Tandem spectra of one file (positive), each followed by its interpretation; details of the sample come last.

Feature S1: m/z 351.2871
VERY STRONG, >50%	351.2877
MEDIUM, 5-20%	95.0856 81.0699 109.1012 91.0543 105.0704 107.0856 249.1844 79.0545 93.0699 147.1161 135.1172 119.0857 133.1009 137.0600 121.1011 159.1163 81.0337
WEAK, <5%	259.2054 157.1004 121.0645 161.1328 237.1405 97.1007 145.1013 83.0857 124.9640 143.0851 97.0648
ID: Small ions: 145.1013 C11H13+, 143.0851 C11H11+, 137.0600 C8H9O2+, 121.0645 C8H9O+, 119.0857 C9H11+, 109.1012 C8H13+, 107.0856 C8H11+, 97.1007 C7H13+, 97.0648 C6H9O+, 95.0856 C7H11+, 93.0699 C7H9+, 91.0543 C7H7+, 83.0857 C6H11+, 81.0699 C6H9+, 81.0337 C5H5O+, 79.0545 C6H7+. It comes off at 5.1 min.

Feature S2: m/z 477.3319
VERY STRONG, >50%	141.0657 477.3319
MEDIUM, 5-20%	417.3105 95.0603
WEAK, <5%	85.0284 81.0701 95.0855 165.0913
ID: Mass differences fit C2H4O2 to 417.3105. Candidate ion formulas, none certain: C27H45N2O5+ 0.86. Assuming C27H45N2O5+: main product ions: 417.3105 C25H41N2O3+, 141.0657 C6H9N2O2+, 95.0603 C5H7N2+. It comes off at 5.1 min.

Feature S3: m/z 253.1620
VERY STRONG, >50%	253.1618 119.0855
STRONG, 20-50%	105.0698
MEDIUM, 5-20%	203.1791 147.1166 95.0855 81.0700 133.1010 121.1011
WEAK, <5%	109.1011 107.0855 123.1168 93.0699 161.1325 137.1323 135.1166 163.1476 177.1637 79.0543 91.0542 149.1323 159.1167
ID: Best ion formula, uncertain: C15H25OS+. It comes off at 5.1 min.
Peaks:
- 81.0700: C6H9+
- 93.0699: C7H9+
- 95.0855: C7H11+
- 105.0698: C8H9+
- 107.0855: C8H11+
- 109.1011: C8H13+
- 119.0855: C9H11+
- 147.1166: C11H15+
- 161.1325: C12H17+ loss of C3H8OS
- 203.1791: C15H23+ loss of H2OS
- 253.1618: precursor

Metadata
The study covers: Homo sapiens, Solanum lycopersicum
Acquired on: Q Exactive
Preparation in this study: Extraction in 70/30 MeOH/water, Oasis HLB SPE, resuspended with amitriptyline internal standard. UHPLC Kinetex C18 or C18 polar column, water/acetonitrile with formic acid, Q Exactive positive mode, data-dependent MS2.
Run details: method: C18 chromatography, positive mode, Q Exactive; group: mixture percent fecal 1_fecal 2_tomato_serum: 100_0_0_0; material: human fecal extract; extract: 70/30 methanol/water, SPE
Study: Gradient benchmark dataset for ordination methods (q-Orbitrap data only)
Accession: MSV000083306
